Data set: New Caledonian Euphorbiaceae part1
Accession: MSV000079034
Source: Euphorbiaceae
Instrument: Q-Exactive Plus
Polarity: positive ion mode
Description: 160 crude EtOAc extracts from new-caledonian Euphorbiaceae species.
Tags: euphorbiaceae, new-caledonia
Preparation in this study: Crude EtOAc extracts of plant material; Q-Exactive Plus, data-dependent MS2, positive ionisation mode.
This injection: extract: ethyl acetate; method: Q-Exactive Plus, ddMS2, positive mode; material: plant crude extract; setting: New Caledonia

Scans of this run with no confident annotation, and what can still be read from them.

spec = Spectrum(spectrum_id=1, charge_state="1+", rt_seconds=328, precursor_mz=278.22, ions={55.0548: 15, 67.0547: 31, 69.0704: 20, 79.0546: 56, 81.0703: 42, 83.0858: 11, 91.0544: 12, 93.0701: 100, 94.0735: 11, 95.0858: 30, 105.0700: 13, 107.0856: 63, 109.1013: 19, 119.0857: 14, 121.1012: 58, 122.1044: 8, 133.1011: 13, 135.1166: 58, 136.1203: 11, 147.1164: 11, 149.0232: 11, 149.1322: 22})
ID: Best ion formula, uncertain: C18H29O2+. The selected precursor is its M+1 isotope peak.

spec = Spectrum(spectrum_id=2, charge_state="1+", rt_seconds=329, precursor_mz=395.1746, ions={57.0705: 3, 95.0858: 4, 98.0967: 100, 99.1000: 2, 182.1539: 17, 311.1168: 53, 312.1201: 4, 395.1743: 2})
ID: Fragments with one fitting formula: 98.0967 C6H12N+. Formula: undetermined. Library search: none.

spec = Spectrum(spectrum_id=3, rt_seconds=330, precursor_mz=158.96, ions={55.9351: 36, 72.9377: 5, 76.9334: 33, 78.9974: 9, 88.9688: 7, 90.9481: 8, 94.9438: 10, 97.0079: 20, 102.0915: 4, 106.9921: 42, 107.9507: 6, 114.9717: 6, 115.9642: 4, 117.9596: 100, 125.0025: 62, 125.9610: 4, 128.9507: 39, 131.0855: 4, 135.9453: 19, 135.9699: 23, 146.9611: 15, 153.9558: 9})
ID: Reads as calcium adduct ion (CaC4H2NO2Na+).

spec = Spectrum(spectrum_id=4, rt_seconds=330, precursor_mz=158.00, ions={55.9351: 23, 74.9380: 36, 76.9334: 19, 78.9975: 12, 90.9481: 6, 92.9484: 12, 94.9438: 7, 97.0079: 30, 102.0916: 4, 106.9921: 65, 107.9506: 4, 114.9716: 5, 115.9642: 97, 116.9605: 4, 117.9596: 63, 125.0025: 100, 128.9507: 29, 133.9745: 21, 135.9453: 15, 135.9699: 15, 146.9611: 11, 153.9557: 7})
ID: Likely inorganic or metal-containing ion. This scan alone may not settle the call.

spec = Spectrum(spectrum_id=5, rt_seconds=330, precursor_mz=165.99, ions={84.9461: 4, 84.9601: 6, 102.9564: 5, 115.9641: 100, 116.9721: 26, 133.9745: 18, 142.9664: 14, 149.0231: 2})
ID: Likely inorganic or metal-containing ion.

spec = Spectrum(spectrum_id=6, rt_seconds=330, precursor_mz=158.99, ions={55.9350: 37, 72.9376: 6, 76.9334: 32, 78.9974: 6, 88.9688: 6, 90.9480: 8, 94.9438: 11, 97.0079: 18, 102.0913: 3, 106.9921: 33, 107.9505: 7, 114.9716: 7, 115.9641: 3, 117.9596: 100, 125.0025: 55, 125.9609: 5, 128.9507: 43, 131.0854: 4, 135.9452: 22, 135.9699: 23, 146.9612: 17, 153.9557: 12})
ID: Likely inorganic or metal-containing ion.

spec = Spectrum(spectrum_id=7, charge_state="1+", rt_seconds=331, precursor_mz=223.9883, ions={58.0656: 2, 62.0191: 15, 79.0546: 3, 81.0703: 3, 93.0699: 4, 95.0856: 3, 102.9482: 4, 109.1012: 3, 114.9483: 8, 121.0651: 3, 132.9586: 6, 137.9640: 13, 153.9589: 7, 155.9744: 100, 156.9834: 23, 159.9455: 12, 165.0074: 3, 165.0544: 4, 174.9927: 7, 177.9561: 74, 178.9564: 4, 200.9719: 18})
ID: Likely inorganic or metal-containing ion.

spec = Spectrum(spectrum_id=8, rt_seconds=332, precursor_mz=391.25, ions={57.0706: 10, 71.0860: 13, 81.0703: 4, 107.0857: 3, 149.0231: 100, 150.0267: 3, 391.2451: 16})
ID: Fragments with one fitting formula: 71.0860 C5H11+, 57.0706 C4H9+. Formula: undetermined. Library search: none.

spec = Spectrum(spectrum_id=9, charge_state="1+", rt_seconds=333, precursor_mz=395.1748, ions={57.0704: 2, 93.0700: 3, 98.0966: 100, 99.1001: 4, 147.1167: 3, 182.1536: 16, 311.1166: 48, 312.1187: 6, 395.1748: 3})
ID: Fragments with one fitting formula: 98.0966 C6H12N+. Formula: undetermined. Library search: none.

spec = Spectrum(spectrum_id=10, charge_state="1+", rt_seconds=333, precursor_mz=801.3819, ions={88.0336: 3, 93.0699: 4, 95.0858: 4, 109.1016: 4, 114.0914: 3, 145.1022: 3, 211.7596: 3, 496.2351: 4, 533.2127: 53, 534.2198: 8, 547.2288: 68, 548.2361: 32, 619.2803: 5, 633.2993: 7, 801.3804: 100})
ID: Fragments with one fitting formula: 109.1016 C8H13+, 95.0858 C7H11+, 93.0699 C7H9+. Formula: undetermined. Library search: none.

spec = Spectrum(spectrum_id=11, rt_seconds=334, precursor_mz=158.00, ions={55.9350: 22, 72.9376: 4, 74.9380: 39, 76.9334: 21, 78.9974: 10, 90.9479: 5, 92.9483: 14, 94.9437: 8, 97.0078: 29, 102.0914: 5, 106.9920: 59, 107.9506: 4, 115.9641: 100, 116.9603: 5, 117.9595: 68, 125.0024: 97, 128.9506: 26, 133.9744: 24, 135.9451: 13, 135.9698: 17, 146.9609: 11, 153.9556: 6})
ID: Likely inorganic or metal-containing ion. This scan alone may not settle the call.

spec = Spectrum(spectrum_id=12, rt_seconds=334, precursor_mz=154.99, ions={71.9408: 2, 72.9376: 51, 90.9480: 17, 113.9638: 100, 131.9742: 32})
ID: Likely inorganic or metal-containing ion.

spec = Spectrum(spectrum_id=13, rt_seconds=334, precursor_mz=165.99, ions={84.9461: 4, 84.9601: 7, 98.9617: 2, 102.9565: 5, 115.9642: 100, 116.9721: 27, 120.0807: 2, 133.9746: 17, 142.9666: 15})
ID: Likely inorganic or metal-containing ion.

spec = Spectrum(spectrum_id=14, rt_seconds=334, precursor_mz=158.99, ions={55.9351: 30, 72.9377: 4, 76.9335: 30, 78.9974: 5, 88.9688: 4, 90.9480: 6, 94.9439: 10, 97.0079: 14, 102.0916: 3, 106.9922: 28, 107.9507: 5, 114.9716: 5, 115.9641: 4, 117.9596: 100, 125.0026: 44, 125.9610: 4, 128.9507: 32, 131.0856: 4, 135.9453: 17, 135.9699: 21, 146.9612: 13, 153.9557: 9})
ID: Likely inorganic or metal-containing ion.

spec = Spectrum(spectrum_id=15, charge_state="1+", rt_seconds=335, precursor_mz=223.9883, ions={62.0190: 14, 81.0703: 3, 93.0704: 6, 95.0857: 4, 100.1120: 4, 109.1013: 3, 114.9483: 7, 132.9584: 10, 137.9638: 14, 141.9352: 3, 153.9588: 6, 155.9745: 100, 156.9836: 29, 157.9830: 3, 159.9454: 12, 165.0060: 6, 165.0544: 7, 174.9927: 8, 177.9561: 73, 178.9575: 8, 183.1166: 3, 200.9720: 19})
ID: Likely inorganic or metal-containing ion.

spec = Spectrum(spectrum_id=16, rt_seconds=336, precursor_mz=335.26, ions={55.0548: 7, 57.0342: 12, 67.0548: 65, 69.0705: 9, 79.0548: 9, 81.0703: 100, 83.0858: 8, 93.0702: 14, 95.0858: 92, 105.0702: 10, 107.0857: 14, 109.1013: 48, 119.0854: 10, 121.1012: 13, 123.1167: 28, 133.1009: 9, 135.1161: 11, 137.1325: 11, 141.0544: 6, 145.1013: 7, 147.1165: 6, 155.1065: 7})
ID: Fragments with one fitting formula: 137.1325 C10H17+, 109.1013 C8H13+, 107.0857 C8H11+, 95.0858 C7H11+, 93.0702 C7H9+, 81.0703 C6H9+, 67.0548 C5H7+, 57.0342 C3H5O+. Formula: undetermined. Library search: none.

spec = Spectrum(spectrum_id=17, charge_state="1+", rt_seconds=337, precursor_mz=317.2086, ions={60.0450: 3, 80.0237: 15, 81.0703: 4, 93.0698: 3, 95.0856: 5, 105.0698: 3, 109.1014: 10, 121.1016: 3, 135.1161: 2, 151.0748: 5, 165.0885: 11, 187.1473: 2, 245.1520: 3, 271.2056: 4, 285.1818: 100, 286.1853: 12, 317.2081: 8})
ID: Fragments with one fitting formula: 109.1014 C8H13+. Formula: undetermined. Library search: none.

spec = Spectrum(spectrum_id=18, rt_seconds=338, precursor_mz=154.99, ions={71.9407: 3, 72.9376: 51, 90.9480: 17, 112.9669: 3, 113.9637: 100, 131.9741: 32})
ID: Likely inorganic or metal-containing ion.

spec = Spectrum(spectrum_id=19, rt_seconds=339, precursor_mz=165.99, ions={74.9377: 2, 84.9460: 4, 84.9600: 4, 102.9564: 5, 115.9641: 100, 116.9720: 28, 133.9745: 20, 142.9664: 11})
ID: Likely inorganic or metal-containing ion.

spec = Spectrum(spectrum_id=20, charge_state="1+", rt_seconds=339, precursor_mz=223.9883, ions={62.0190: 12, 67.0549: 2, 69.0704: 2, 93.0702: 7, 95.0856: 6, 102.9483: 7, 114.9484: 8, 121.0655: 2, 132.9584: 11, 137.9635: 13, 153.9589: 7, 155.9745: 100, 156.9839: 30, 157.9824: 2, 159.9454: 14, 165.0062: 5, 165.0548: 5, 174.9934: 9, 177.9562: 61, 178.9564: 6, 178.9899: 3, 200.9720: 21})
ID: Likely inorganic or metal-containing ion.

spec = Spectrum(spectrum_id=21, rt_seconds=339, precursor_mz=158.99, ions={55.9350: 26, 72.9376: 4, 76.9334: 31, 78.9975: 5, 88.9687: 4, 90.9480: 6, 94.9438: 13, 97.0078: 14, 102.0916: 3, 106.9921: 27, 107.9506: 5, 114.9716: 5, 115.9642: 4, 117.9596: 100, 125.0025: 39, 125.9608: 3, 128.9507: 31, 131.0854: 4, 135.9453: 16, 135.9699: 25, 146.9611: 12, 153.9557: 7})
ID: Likely inorganic or metal-containing ion.

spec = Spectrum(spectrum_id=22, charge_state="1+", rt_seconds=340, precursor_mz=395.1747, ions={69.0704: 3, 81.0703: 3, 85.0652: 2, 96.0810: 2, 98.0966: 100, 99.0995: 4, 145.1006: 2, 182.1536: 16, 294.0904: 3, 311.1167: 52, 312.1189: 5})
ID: Fragments with one fitting formula: 98.0966 C6H12N+. Formula: undetermined. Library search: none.
